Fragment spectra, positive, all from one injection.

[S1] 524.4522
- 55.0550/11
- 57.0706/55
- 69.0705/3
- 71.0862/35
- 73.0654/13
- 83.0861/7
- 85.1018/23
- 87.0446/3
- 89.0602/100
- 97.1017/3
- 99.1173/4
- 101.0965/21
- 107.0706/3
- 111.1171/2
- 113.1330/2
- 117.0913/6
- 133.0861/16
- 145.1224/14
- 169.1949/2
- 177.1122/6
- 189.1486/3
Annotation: Fragment formulas: 145.1224 C8H17O2+, 101.0965 C6H13O+, 85.1018 C6H13+, 73.0654 C4H9O+, 71.0862 C5H11+, 57.0706 C4H9+. [M+NH4]+ of C28H58O7; probably CCCCCCCCCCCCOCCOCCOCCOCCOCCOCCOCCCC or a near isomer. Likely class: Organooxygen compounds. Eluted at 382 s.
Candidates for C28H58O7 [M+NH4]+, with the chance of each: 0.70 CCCCCCCCCCCCOCCOCCOCCOCCOCCOCCOCCCC; 0.30 none of these

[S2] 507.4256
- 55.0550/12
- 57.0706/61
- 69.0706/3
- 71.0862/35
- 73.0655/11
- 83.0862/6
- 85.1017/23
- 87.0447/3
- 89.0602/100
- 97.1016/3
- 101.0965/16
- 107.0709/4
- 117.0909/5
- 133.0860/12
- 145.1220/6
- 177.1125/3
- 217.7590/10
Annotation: Tentatively CCCCCCCCCCCCOCCOCCOCCOCCOCCOCCOCCCC or a related isomer (C28H58O7, [M+H]+). Likely class: Organooxygen compounds. Eluted at 383 s.
Candidates for C28H58O7 [M+H]+, with the chance of each: 0.56 CCCCCCCCCCCCOCCOCCOCCOCCOCCOCCOCCCC; 0.15 CCCCCCCCCCCCCCCCOCCOCCOCCOCCOCCOCCO; 0.29 none of these

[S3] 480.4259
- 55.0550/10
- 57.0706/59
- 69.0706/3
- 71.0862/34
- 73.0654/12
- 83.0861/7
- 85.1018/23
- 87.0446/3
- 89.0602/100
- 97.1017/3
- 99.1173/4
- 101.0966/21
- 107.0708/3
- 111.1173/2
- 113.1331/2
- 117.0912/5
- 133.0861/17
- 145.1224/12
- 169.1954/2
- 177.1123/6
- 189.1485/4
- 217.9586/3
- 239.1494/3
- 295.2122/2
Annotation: Tentatively CCCCCCCCCCCCOCCOCCOCCOCCOCCOCCCC or a related isomer (C26H54O6, [M+NH4]+). Likely class: Organooxygen compounds. Eluted at 384 s.
Candidates for C26H54O6 [M+NH4]+, with the chance of each: 0.69 CCCCCCCCCCCCOCCOCCOCCOCCOCCOCCCC; 0.31 none of these

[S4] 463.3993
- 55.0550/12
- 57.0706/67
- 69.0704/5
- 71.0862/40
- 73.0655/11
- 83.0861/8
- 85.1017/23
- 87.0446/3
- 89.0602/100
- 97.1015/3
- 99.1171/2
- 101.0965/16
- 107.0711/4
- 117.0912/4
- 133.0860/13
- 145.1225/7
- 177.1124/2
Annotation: Assigned ions: 101.0965 C6H13O+, 85.1017 C6H13+, 73.0655 C4H9O+, 71.0862 C5H11+, 57.0706 C4H9+, 55.0550 C4H7+. Tentatively CCCCCCCCCCCCOCCOCCOCCOCCOCCOCCCC or a related isomer (C26H54O6, [M+H]+). Eluted at 384 s.
Candidates for C26H54O6 [M+H]+, with the chance of each: 0.56 CCCCCCCCCCCCOCCOCCOCCOCCOCCOCCCC; 0.15 2-[2-[2-[2-(2-hexadecoxyethoxy)ethoxy]ethoxy]ethoxy]ethanol, CCCCCCCCCCCCCCCCOCCOCCOCCOCCOCCO; 0.04 CCCCCCCCCCOCCOCCOCCOCCOCCOCCCCCC; 0.25 none of these

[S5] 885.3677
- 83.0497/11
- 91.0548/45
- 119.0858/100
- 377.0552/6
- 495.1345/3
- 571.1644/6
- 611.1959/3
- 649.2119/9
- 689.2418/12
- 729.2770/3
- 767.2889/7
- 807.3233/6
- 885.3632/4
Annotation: Small ions: 119.0858 C9H11+, 91.0548 C7H7+, 83.0497 C5H7O+. Commonly read as 91.0548 (benzyl or tropylium), though other structures fit. Eluted at 386 s.

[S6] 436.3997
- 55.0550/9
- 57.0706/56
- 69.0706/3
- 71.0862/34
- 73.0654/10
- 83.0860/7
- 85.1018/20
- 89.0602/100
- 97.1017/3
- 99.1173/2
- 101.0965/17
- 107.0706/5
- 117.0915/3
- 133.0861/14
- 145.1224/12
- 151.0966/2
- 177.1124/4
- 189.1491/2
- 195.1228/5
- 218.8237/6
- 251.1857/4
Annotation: Tentatively 1-[2-[2-[2-(2-butoxyethoxy)ethoxy]ethoxy]ethoxy]dodecane, CCCCCCCCCCCCOCCOCCOCCOCCOCCCC or a related isomer (C24H50O5, [M+NH4]+). Likely class: Organooxygen compounds. Eluted at 386 s.
Candidates for C24H50O5 [M+NH4]+, with the chance of each: 0.66 1-[2-[2-[2-(2-butoxyethoxy)ethoxy]ethoxy]ethoxy]dodecane, CCCCCCCCCCCCOCCOCCOCCOCCOCCCC; 0.34 none of these

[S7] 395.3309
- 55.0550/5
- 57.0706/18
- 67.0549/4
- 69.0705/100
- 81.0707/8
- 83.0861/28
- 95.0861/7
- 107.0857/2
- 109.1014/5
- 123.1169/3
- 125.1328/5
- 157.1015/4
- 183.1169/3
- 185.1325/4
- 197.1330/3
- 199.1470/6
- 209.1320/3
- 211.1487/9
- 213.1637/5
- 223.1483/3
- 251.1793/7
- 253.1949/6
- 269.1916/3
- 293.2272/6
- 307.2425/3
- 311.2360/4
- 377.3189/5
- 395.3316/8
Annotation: C28H43O+; most likely C28H42O as [M+H]+. No structure assigned. Likely class: Steroids and steroid derivatives. Eluted at 387 s.
Candidates, with the chance of each: 0.30 CC(C)C(C)C=CC(C)C1CC=C2C3=C(CCC21C)C1(C)CCC(O)CC1=CC3 as [M+H]+; 0.14 Cerevisterol, CC(C)C(C)C=CC(C)C1CCC2C3=CC(O)C4(O)CC(O)CCC4(C)C3CCC21C as [M+H-2H2O]+; 0.56 none of these

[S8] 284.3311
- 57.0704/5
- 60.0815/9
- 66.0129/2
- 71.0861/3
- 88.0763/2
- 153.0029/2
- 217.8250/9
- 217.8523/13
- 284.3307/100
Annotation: Peaks explained: 60.0815 C3H10N+, 57.0704 C4H9+. Composition C19H42N+; not identified further. Eluted at 387 s.

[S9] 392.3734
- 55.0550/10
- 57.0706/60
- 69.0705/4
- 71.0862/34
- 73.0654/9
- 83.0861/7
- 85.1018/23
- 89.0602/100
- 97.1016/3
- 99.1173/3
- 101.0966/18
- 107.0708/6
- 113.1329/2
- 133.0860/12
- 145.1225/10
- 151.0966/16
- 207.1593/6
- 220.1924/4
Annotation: Tentatively 1-[2-[2-(2-butoxyethoxy)ethoxy]ethoxy]dodecane, CCCCCCCCCCCCOCCOCCOCCOCCCC or a related isomer (C22H46O4, [M+NH4]+). Likely class: Organooxygen compounds. Eluted at 388 s.
Candidates for C22H46O4 [M+NH4]+, with the chance of each: 0.66 1-[2-[2-(2-butoxyethoxy)ethoxy]ethoxy]dodecane, CCCCCCCCCCCCOCCOCCOCCOCCCC; 0.34 none of these

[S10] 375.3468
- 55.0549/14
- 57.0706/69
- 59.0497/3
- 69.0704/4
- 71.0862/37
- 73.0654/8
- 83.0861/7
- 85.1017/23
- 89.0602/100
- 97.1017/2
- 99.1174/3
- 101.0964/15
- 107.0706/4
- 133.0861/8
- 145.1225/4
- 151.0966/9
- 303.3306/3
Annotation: Tentatively 1-[2-[2-(2-butoxyethoxy)ethoxy]ethoxy]dodecane, CCCCCCCCCCCCOCCOCCOCCOCCCC or a related isomer (C22H46O4, [M+H]+). Likely class: Organooxygen compounds. Eluted at 388 s.
Candidates for C22H46O4 [M+H]+, with the chance of each: 0.63 1-[2-[2-(2-butoxyethoxy)ethoxy]ethoxy]dodecane, CCCCCCCCCCCCOCCOCCOCCOCCCC; 0.09 2-[2-(2-hexadecoxyethoxy)ethoxy]ethanol, CCCCCCCCCCCCCCCCOCCOCCOCCO; 0.28 none of these

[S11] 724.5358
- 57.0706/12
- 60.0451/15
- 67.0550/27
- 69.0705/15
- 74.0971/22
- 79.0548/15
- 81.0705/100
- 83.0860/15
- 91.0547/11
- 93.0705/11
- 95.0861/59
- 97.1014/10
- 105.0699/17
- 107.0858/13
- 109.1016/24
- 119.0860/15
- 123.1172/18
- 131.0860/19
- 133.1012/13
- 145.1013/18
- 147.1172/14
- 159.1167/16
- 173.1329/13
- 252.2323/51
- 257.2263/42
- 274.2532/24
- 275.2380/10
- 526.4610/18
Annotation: Assigned ions: 257.2263 C19H29+, 252.2323 C16H30NO+, 95.0861 C7H11+, 81.0705 C6H9+. Probably HexCer 35:4;O3, C41H73NO9, as [M+H]+. Eluted at 389 s.

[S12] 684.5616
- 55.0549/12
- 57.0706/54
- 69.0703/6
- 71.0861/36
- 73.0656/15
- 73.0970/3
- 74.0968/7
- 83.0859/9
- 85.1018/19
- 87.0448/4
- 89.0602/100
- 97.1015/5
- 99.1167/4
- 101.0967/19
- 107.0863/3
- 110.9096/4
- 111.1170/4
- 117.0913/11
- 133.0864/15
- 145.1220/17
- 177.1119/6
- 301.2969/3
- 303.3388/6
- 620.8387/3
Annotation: Peaks explained: 85.1018 C6H13+, 71.0861 C5H11+, 57.0706 C4H9+. Tentatively CCCCCCCCCCCCCCCCCCOCCOCCOCCOCCOCCOCCOCCOCCOCCO or a related isomer (C36H74O10, [M+NH4]+). Likely class: Organooxygen compounds. Eluted at 392 s.
Candidates for C36H74O10 [M+NH4]+, with the chance of each: 0.60 CCCCCCCCCCCCCCCCCCOCCOCCOCCOCCOCCOCCOCCOCCOCCO; 0.40 none of these

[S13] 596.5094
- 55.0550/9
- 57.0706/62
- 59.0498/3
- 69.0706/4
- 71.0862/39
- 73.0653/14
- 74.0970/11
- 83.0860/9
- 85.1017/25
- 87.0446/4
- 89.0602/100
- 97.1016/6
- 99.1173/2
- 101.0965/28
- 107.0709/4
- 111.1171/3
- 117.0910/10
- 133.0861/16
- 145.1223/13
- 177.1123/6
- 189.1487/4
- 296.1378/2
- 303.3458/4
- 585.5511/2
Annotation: Peaks explained: 145.1223 C8H17O2+, 101.0965 C6H13O+, 85.1017 C6H13+, 73.0653 C4H9O+, 71.0862 C5H11+, 57.0706 C4H9+. C32H70NO8+; most likely C32H66O8 as [M+NH4]+. No structure assigned. Likely class: Organooxygen compounds. Eluted at 395 s.
Candidates for C32H66O8 [M+NH4]+, with the chance of each: 0.49 CCCCCCCCCCCCCCCCCCOCCOCCOCCOCCOCCOCCOCCO; 0.51 none of these

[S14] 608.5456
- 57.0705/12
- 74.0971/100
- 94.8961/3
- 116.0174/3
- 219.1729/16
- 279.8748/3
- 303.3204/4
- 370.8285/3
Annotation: Small ions: 74.0971 C4H12N+, 57.0705 C4H9+. Eluted at 396 s.

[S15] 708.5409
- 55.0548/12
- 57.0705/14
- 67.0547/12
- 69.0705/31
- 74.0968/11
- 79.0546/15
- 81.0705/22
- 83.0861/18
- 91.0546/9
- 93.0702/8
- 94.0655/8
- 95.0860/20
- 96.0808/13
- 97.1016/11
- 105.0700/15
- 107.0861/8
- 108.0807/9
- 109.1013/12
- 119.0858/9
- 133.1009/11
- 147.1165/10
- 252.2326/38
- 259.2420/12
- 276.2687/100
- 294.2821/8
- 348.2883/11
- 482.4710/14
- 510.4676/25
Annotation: C41H74NO8+; most likely C41H73NO8 as [M+H]+. No structure assigned. Eluted at 397 s.

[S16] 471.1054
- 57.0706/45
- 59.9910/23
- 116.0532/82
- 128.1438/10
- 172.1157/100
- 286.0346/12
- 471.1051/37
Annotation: Likely aluminium adduct ion: AlC17H25O12Na+. Eluted at 400 s.

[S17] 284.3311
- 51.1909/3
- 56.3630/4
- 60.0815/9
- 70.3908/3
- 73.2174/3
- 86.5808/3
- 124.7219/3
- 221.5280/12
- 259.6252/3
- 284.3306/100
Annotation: Composition C19H42N+; not identified further. This scan alone may not settle the call. Eluted at 402 s.

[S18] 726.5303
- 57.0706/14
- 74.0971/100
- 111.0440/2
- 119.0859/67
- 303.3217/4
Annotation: Formula candidates: C44H72NO7+ (55% of fragment height). The first would be C44H71NO7 as [M+H]+. Small ions: 119.0859 C9H11+, 74.0971 C4H12N+. Eluted at 406 s.

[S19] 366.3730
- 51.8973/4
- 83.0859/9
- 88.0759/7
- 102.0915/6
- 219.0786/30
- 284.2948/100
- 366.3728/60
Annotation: Peaks explained: 284.2948 C18H38NO+, 102.0915 C5H12NO+, 88.0759 C4H10NO+, 83.0859 C6H11+. Tentatively N-cyclohexyloctadecanamide, CCCCCCCCCCCCCCCCCC(=O)NC1CCCCC1 or a related isomer (C24H47NO, [M+H]+). Eluted at 408 s.
Candidates for C24H47NO [M+H]+, with the chance of each: 0.68 N-cyclohexyloctadecanamide, CCCCCCCCCCCCCCCCCC(=O)NC1CCCCC1; 0.32 none of these

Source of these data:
Listed for the study as a whole: Botrytis cinerea, Bacillus subtilis
MS platform: Q Exactive HF
Study design: Time-course untargeted metabolomics of Botrytis cinerea monocultures and cocultures with wild-type or extracellular matrix mutant Bacillus subtilis at 6, 24 and 48 h. Cell fractions were extracted with methanol and supernatants with ethyl acetate. Botrytis was also treated with purified TasA or fengycin.
Sample: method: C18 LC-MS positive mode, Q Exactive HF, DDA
Project: Botrytis-Bacillus - Interaction
